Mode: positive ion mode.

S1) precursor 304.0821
72.081/6
86.097/19
99.044/3 <C5H7O2+>
116.071/4
118.086/3
132.102/8
136.076/7 <C8H10NO+>
160.076/4 <C10H10NO+>
164.071/37 <C9H10NO2+>
182.082/15
188.071/3 <C11H10NO2+>
195.114/3
258.076/6 <C14H12NO4+ (CH2O2 lost)>
285.087/3
286.071/64 <C15H12NO5+ (H2O lost)>
287.075/9
287.138/4
304.082/100 <C15H14NO6+ (precursor)>
Call: Ion formula probably C15H14NO6+. This scan alone may not settle the call. RT = 2.7 min

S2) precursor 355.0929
69.034/3 <C4H5O+>
70.065/7 <C4H8N+>
72.081/12
81.034/7 <C5H5O+>
84.081/8
86.097/13
89.060/5
91.892/4
99.044/4 <C5H7O2+>
100.112/4
105.070/3 <C8H9+>
110.060/4 <C6H8NO+>
111.044/4 <C6H7O2+>
114.055/3 <C5H8NO2+>
116.071/14
129.103/6
152.071/6 <C8H10NO2+>
154.050/3 <C7H8NO3+>
166.087/3
176.071/4 <C10H10NO2+>
181.050/8 <C9H9O4+>
190.087/4
218.082/4 <C12H12NO3+>
225.124/4
259.107/6
273.101/5
275.116/13
277.119/5
319.071/36 <C18H11N2O4+ (2 H2O lost)>
319.129/8
320.075/7
337.082/69 <C18H13N2O5+ (H2O lost)>
337.116/4
337.160/3
338.086/14
355.093/100 <C18H15N2O6+ (precursor)>
Call: Ion formula probably C18H15N2O6+. RT = 2.7 min

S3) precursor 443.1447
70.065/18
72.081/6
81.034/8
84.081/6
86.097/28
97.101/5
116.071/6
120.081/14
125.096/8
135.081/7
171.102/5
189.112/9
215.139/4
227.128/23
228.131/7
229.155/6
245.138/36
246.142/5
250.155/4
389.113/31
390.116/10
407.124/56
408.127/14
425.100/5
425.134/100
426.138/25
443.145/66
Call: Tentative formulas, best first: C22H23N2O8+ (score 0.70, explains 82%). If right, neutral C22H22N2O8, [M+H]+. If C22H23N2O8+: fragments: 425.134 C22H21N2O7+, 407.124 C22H19N2O6+, 389.113 C22H17N2O5+, 171.102 C9H15O3+, 135.081 C9H11O+, 125.096 C8H13O+, 120.081 C8H10N+, 116.071 C5H10NO2+, 97.101 C7H13+, 86.097 C5H12N+, 84.081 C5H10N+, 81.034 C5H5O+, 72.081 C4H10N+, 70.065 C4H8N+. Neutral losses: H2O to 425.134, 2 H2O to 407.124, 3 H2O to 389.113. RT = 2.7 min

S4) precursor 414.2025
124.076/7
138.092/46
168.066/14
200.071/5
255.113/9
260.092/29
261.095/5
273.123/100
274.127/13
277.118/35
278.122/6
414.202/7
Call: Tentative formulas, best first: C22H28N3O5+ (score 0.64, explains 79%). If right, neutral C22H27N3O5, [M+H]+. If C22H28N3O5+: fragment formulas: 277.118 C14H17N2O4+, 273.123 C15H17N2O3+, 260.092 C14H14NO4+, 255.113 C15H15N2O2+, 200.071 C12H10NO2+, 168.066 C8H10NO3+, 138.092 C8H12NO+, 124.076 C7H10NO+. RT = 2.7 min

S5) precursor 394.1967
69.070/6 <C5H9+>
70.065/20 <C4H8N+>
72.081/25 <C4H10N+>
81.034/13 <C5H5O+>
84.081/14 <C5H10N+>
86.097/78 <C5H12N+>
89.060/7 <C4H9O2+>
98.024/6 <C4H4NO2+>
99.044/8 <C5H7O2+>
104.053/10
110.071/6 <C5H8N3+>
116.071/13 <C5H10NO2+>
120.081/100 <C8H10N+>
121.084/14
122.097/7 <C8H12N+>
130.066/19 <C9H8N+>
132.102/9 <C6H14NO2+>
136.076/7 <C8H10NO+>
137.060/8 <C8H9O2+>
145.032/9
155.118/8 <C8H15N2O+>
166.050/8 <C8H8NO3+>
166.087/15 <C9H12NO2+>
172.076/9 <C11H10NO+>
175.087/22 <C10H11N2O+>
200.071/7 <C12H10NO2+>
200.140/25 <C9H18N3O2+>
217.098/21 <C12H13N2O2+>
219.077/9 <C11H11N2O3+>
234.124/56 <C12H16N3O2+>
235.095/7
235.108/28 <C12H15N2O3+>
235.127/10
262.119/12 <C13H16N3O3+>
289.082/6
338.159/8
Call: Ion formula probably C19H28N3O6+. This scan alone may not settle the call. RT = 2.8 min.
Ranked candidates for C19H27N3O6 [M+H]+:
0.28 Asp-Ile-Phe, CCC(C)C(NC(=O)C(N)CC(=O)O)C(=O)NC(Cc1ccccc1)C(=O)O
0.04 Asp-Leu-Phe, CC(C)CC(NC(=O)C(N)CC(=O)O)C(=O)NC(Cc1ccccc1)C(=O)O
0.68 something else

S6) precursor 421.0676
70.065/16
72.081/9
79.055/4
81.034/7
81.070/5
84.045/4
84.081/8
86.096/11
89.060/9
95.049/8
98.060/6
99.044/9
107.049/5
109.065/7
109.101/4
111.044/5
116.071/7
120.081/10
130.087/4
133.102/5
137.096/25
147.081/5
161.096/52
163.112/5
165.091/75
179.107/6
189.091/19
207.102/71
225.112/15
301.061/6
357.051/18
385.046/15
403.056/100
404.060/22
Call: Tentative formulas, best first: C13H19N4O8P2+ (score 0.45, explains 95%). Neutral losses: H2O to 403.056, 2 H2O to 385.046, CH2O2 + H2O to 357.051. Fragments with one fitting formula: 163.112 C11H15O+, 137.096 C9H13O+, 120.081 C8H10N+, 116.071 C5H10NO2+, 109.065 C7H9O+, 107.049 C7H7O+, 99.044 C5H7O2+, 98.060 C5H8NO+, 95.049 C6H7O+, 89.060 C4H9O2+, 86.096 C5H12N+, 84.081 C5H10N+, 81.034 C5H5O+, 72.081 C4H10N+, 70.065 C4H8N+. RT = 2.8 min

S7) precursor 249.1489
59.050/100 <C3H7O+>
69.070/19 <C5H9+>
80.050/29
81.034/19 <C5H5O+>
81.070/25 <C6H9+>
93.070/23 <C7H9+>
95.086/23 <C7H11+>
99.044/27 <C5H7O2+>
101.060/19 <C5H9O2+>
105.070/28 <C8H9+>
107.086/21 <C8H11+>
109.065/24 <C7H9O+>
119.086/21 <C9H11+>
123.081/18 <C8H11O+>
131.086/52 <C10H11+>
133.101/22 <C10H13+>
145.102/36 <C11H13+>
149.096/26 <C10H13O+>
150.128/37
157.050/21
157.101/21 <C12H13+ (C3H8O3 lost)>
159.081/42 <C11H11O+ (C4H10O2 lost)>
161.096/19 <C11H13O+ (C4H8O2 lost)>
163.112/28 <C11H15O+ (C4H6O2 lost)>
171.117/17 <C13H15+ (C2H6O3 lost)>
173.096/23 <C12H13O+ (C3H8O2 lost)>
187.076/27 <C12H11O2+ (C3H10O lost)>
189.091/19 <C12H13O2+ (C3H8O lost)>
189.128/50 <C13H17O+ (C2H4O2 lost)>
203.071/22
203.143/26 <C14H19O+ (CH2O2 lost)>
204.102/24
231.103/17
231.138/58 <C15H19O2+ (H2O lost)>
232.097/22
249.149/27 <C15H21O3+ (precursor)>
Call: The ion is C15H21O3+. This scan alone may not settle the call. RT = 2.8 min

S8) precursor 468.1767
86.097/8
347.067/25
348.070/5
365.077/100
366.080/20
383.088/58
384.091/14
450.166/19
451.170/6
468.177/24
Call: Tentative formulas, best first: C24H26N3O7+ (score 0.76, explains 69%). If right, neutral C24H25N3O7, [M+H]+. If C24H26N3O7+: fragments: 450.166 C24H24N3O6+, 383.088 C19H15N2O7+, 365.077 C19H13N2O6+, 86.097 C5H12N+. Neutral losses: H2O to 450.166. RT = 2.9 min

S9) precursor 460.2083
55.055/5 <C4H7+>
83.086/6 <C6H11+>
86.097/5 <C5H12N+>
89.060/8 <C4H9O2+>
126.092/11 <C7H12NO+>
133.086/4 <C6H13O3+>
138.092/6 <C8H12NO+>
299.103/39 <C16H15N2O4+>
300.106/8
317.114/100 <C16H17N2O5+>
318.117/21
460.208/6 <C23H30N3O7+ (precursor)>
Call: Ion formula probably C23H30N3O7+. RT = 2.9 min

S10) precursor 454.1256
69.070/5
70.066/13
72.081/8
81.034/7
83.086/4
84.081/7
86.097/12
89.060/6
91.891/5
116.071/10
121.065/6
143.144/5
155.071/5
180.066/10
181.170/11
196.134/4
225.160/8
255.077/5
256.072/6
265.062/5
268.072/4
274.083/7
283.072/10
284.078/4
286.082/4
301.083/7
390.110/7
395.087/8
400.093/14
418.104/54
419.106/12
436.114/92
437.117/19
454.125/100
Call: Tentative formulas, best first: C22H20N3O8+ (score 0.53, explains 81%). If C22H20N3O8+: main product ions: 436.114 C22H18N3O7+, 418.104 C22H16N3O6+, 400.093 C22H14N3O5+, 395.087 C20H15N2O7+, 390.110 C21H16N3O5+, 301.083 C15H13N2O5+, 286.082 C14H12N3O4+, 283.072 C15H11N2O4+, 274.083 C13H12N3O4+, 268.072 C14H10N3O3+, 265.062 C15H9N2O3+, 256.072 C13H10N3O3+, 255.077 C14H11N2O3+, 180.066 C9H10NO3+, 155.071 C8H11O3+, 121.065 C8H9O+, 116.071 C5H10NO2+, 89.060 C4H9O2+, 84.081 C5H10N+, 83.086 C6H11+, 81.034 C5H5O+, 72.081 C4H10N+, 70.066 C4H8N+, 69.070 C5H9+. Neutral losses: H2O to 436.114, 2 H2O to 418.104, 3 H2O to 400.093. RT = 2.9 min

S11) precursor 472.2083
124.076/7 <C7H10NO+>
138.092/7 <C8H12NO+>
299.103/35 <C16H15N2O4+>
300.106/4
317.114/100 <C16H17N2O5+>
318.117/12
335.124/5 <C16H19N2O6+>
Call: Ion formula probably C24H30N3O7+. RT = 3.0 min

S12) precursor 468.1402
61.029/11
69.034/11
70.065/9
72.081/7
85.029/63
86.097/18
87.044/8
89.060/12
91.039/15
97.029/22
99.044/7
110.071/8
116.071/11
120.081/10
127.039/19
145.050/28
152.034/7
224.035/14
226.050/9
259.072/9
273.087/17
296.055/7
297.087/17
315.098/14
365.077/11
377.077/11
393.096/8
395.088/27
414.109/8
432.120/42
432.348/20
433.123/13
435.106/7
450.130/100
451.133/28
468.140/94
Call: Tentative formulas, best first: C23H22N3O8+ (score 0.88, explains 86%). If right, neutral C23H21N3O8, [M+H]+. If C23H22N3O8+: main product ions: 450.130 C23H20N3O7+, 432.120 C23H18N3O6+, 414.109 C23H16N3O5+, 395.088 C20H15N2O7+, 377.077 C20H13N2O6+, 365.077 C19H13N2O6+, 315.098 C16H15N2O5+, 297.087 C16H13N2O4+, 296.055 C16H10NO5+, 273.087 C14H13N2O4+, 259.072 C13H11N2O4+, 226.050 C13H8NO3+, 152.034 C7H6NO3+, 145.050 C6H9O4+, 127.039 C6H7O3+, 120.081 C8H10N+, 116.071 C5H10NO2+, 110.071 C5H8N3+, 99.044 C5H7O2+, 97.029 C5H5O2+, 91.039 C3H7O3+, 89.060 C4H9O2+, 87.044 C4H7O2+, 86.097 C5H12N+, 85.029 C4H5O2+, 72.081 C4H10N+, 70.065 C4H8N+, 69.034 C4H5O+, 61.029 C2H5O2+. Neutral losses: H2O to 450.130, 2 H2O to 432.120, C3H9NO2 to 377.077. RT = 3.0 min

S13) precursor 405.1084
86.096/7
89.059/5
283.097/11
325.110/5
369.087/35 <C22H13N2O4+ (2 H2O lost)>
370.090/6
371.113/11
387.098/100 <C22H15N2O5+ (H2O lost)>
388.101/28
405.109/30 <C22H17N2O6+ (precursor)>
Call: C22H17N2O6+; most likely C22H16N2O6 as [M+H]+. No structure assigned. RT = 3.0 min

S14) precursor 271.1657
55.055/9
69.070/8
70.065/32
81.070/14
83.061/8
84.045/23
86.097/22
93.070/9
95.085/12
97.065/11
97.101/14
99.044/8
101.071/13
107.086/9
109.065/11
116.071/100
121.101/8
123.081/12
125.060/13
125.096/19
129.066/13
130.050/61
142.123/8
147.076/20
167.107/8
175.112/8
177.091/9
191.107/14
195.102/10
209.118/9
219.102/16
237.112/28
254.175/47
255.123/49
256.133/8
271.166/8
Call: Fragments with one fitting formula: 147.076 C5H11N2O3+, 142.123 C8H16NO+, 130.050 C5H8NO3+, 129.066 C5H9N2O2+, 125.096 C8H13O+, 125.060 C7H9O2+, 123.081 C8H11O+, 121.101 C9H13+, 116.071 C5H10NO2+, 109.065 C7H9O+, 107.086 C8H11+, 101.071 C4H9N2O+, 99.044 C5H7O2+, 97.101 C7H13+, 97.065 C6H9O+, 95.085 C7H11+, 93.070 C7H9+, 86.097 C5H12N+, 84.045 C4H6NO+, 83.061 C4H7N2+, 81.070 C6H9+, 70.065 C4H8N+, 69.070 C5H9+, 55.055 C4H7+. RT = 3.0 min

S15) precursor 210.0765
67.055/8 <C5H7+>
81.070/5 <C6H9+>
93.070/7 <C7H9+>
95.049/15 <C6H7O+>
95.086/4 <C7H11+>
99.044/5 <C5H7O2+>
105.034/6 <C7H5O+>
105.070/5 <C8H9+>
107.086/6 <C8H11+>
109.065/5 <C7H9O+>
109.101/7
119.086/7 <C9H11+ (CHNO4 lost)>
121.065/6 <C8H9O+ (C2H3NO3 lost)>
121.101/8
123.081/6 <C8H11O+ (C2HNO3 lost)>
125.060/5 <C7H9O2+ (C3H3NO2 lost)>
133.102/8
135.117/7
136.040/11 <C7H6NO2+ (C3H6O2 lost)>
145.102/4
149.060/17 <C9H9O2+ (CH3NO2 lost)>
151.112/4
153.091/5
163.112/8
165.091/4
177.055/4
178.050/100 <C9H8NO3+ (CH4O lost)>
179.054/9
179.070/8
193.087/7
193.123/5
210.076/6 <C10H12NO4+ (precursor)>
Call: C10H12NO4+; most likely C10H11NO4 as [M+H]+. No structure assigned. RT = 3.1 min

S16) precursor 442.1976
69.034/16 <C4H5O+>
70.066/12 <C4H8N+>
72.081/6 <C4H10N+>
73.029/5 <C3H5O2+>
73.065/4 <C4H9O+>
81.034/7 <C5H5O+>
83.049/8 <C5H7O+>
84.081/5 <C5H10N+>
86.097/17 <C5H12N+>
87.044/29 <C4H7O2+>
89.060/75
95.049/6 <C6H7O+>
99.044/12 <C5H7O2+>
111.044/11 <C6H7O2+>
116.071/6 <C5H10NO2+>
120.081/9 <C8H10N+>
133.086/34
136.076/11 <C8H10NO+>
138.092/19 <C8H12NO+>
155.071/9 <C8H11O3+>
177.113/5
180.102/7 <C10H14NO2+>
267.077/6 <C15H11N2O3+>
285.088/15 <C15H13N2O4+>
287.139/5 <C16H19N2O3+>
291.041/5
299.103/5 <C16H15N2O4+>
303.098/24 <C15H15N2O5+>
309.051/17
317.114/6 <C16H17N2O5+>
406.176/34 <C23H24N3O4+ (2 H2O lost)>
407.179/7
424.187/48 <C23H26N3O5+ (H2O lost)>
425.191/10
426.109/12
442.198/100 <C23H28N3O6+ (precursor)>
Call: Ion formula probably C23H28N3O6+. This scan alone may not settle the call. RT = 3.1 min

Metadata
Organism: Homo sapiens
MS platform: Q Exactive
Study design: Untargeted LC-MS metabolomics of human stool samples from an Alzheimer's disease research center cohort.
Material: stool
Data set: U19 Stanford ADRC Samples
Accession: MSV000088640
